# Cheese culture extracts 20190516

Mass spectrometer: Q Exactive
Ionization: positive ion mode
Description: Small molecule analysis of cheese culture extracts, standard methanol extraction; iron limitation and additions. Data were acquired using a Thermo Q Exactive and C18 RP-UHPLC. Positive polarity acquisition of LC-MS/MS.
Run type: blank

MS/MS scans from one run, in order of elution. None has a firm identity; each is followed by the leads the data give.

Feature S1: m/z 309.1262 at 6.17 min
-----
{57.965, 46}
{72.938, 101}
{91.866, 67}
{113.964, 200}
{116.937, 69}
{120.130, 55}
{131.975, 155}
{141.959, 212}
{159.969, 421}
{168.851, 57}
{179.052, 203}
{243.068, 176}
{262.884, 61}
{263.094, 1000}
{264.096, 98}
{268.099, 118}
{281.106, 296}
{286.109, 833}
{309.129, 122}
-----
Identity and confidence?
Likely iron adduct ion: FeC14H25N2O2+.

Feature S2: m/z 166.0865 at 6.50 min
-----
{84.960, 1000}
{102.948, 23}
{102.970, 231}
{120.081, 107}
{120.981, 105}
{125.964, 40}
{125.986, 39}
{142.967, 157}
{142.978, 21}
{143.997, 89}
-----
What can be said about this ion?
Composition C9H12NO2+; not identified further. Some main peaks are unassigned, so the spectrum may be mixed.

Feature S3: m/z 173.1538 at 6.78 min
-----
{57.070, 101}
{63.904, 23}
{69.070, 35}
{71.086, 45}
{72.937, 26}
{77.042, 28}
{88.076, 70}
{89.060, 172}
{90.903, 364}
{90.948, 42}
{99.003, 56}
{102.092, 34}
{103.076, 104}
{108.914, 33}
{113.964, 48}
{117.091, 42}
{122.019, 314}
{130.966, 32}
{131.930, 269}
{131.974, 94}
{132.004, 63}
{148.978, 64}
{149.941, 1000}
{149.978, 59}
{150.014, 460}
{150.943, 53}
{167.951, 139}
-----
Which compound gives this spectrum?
C10H21O2+; most likely C10H20O2 as [M+H]+. No structure assigned. Some main peaks are unassigned, so the spectrum may be mixed.

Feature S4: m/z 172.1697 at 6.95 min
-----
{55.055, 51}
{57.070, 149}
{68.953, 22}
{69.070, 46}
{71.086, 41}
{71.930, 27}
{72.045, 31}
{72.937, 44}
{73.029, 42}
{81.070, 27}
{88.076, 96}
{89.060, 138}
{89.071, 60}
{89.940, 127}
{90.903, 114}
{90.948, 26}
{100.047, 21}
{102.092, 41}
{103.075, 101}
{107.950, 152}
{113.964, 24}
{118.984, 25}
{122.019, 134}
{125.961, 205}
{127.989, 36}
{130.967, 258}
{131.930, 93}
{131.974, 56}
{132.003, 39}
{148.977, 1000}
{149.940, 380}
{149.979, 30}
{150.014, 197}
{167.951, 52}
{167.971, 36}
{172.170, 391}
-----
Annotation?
Composition C10H22NO+; not identified further. Some main peaks are unassigned, so the spectrum may be mixed.

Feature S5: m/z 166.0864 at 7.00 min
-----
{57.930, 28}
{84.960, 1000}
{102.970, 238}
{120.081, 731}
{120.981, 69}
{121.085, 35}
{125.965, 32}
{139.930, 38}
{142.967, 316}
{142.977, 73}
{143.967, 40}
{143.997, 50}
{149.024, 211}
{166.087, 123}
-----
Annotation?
Composition C9H12NO2+; not identified further. Some main peaks are unassigned, so the spectrum may be mixed.

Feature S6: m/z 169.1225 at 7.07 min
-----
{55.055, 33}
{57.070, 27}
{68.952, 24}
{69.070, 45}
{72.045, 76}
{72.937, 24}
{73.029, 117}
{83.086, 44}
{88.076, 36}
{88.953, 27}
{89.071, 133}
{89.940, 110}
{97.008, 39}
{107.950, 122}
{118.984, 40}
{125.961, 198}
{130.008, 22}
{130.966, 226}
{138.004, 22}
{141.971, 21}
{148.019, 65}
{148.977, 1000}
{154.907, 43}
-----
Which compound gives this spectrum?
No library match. Formula: undetermined. Low-mass fragments fit 73.029 C3H5O2+.

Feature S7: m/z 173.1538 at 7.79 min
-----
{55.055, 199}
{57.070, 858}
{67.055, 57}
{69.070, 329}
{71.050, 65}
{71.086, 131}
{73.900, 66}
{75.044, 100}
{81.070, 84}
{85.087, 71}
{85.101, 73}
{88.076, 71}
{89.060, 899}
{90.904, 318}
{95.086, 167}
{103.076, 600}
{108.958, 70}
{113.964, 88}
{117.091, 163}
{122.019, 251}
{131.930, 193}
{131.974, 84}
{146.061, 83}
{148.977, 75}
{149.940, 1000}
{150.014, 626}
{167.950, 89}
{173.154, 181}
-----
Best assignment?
Composition C10H21O2+; not identified further.
Peaks: 55.055: C4H7+ | 57.070: C4H9+ | 67.055: C5H7+ | 69.070: C5H9+ | 71.050: C4H7O+ | 71.086: C5H11+ | 75.044: C3H7O2+ (C7H14 lost) | 81.070: C6H9+ (C4H12O2 lost) | 85.101: C6H13+ (C4H8O2 lost) | 95.086: C7H11+ (C3H10O2 lost) | 103.076: C5H11O2+ (C5H10 lost) | 117.091: C6H13O2+ (C4H8 lost) | 173.154: precursor

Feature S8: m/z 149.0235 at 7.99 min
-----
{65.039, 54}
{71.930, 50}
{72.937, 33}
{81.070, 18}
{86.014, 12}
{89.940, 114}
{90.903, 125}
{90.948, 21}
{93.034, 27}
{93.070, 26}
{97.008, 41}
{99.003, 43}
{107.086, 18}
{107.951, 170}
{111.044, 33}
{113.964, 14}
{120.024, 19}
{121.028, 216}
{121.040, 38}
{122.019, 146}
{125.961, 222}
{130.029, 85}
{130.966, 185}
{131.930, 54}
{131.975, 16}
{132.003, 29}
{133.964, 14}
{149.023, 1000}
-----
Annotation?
Reads as inorganic or metal-containing ion.

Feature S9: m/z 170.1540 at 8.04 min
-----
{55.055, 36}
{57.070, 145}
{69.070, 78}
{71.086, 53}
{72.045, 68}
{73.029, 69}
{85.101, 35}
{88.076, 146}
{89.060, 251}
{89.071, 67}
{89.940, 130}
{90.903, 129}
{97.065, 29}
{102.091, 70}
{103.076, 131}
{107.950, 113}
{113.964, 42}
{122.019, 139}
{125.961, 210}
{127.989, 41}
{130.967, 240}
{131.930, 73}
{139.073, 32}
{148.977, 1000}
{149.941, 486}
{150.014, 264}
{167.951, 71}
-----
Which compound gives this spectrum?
Ion formula probably C10H20NO+. Some main peaks are unassigned, so the spectrum may be mixed.

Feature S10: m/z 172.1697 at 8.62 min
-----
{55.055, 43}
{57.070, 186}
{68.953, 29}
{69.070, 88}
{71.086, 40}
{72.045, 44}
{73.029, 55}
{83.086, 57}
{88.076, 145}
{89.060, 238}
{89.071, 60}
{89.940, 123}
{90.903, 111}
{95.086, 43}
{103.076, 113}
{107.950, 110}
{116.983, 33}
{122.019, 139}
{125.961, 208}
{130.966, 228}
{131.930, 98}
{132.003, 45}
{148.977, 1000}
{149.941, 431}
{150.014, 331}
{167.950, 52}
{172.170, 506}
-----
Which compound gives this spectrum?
C10H22NO+; most likely C10H21NO as [M+H]+. No structure assigned. Some main peaks are unassigned, so the spectrum may be mixed.

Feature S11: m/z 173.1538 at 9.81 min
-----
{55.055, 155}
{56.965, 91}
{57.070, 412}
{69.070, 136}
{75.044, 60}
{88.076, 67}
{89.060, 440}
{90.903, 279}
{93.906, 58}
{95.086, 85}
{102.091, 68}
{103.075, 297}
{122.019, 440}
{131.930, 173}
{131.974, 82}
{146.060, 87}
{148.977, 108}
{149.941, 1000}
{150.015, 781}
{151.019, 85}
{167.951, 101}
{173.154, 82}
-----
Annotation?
Ion formula probably C10H21O2+. This spectrum alone may not be enough to confirm it. Some main peaks are unassigned, so the spectrum may be mixed.

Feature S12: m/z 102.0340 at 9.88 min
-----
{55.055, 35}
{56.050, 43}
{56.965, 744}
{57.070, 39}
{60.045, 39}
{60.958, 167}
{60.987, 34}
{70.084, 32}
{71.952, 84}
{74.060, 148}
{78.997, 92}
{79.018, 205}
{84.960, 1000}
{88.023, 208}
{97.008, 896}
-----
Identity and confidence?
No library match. Formula: undetermined.

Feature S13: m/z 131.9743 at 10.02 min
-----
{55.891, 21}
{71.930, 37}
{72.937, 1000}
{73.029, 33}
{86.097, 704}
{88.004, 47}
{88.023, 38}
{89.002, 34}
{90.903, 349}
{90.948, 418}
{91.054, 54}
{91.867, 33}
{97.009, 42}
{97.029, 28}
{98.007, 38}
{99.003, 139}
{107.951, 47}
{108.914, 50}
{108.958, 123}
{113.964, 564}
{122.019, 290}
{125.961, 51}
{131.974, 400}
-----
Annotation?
Reads as inorganic or metal-containing ion.

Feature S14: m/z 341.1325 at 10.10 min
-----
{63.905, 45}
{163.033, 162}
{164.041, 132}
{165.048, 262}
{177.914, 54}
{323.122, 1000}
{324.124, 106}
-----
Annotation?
Ion formula probably C19H21N2O2S+.
Peaks: 163.033: C8H7N2S+ | 164.041: C8H8N2S+• | 165.048: C8H9N2S+ | 323.122: C19H19N2OS+ (H2O lost)

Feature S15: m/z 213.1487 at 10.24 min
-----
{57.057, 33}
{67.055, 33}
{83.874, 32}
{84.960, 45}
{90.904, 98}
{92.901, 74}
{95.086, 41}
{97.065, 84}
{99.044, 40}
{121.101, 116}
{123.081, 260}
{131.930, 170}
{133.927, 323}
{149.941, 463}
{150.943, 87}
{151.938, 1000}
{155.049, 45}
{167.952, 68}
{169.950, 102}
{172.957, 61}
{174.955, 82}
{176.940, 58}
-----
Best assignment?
Reads as inorganic or metal-containing ion. This scan alone may not settle the call.

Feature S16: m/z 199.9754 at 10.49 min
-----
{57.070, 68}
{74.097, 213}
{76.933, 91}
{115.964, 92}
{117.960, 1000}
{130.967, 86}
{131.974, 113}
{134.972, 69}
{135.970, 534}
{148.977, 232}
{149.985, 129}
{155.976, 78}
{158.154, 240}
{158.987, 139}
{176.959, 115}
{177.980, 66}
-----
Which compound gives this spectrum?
Reads as inorganic or metal-containing ion.
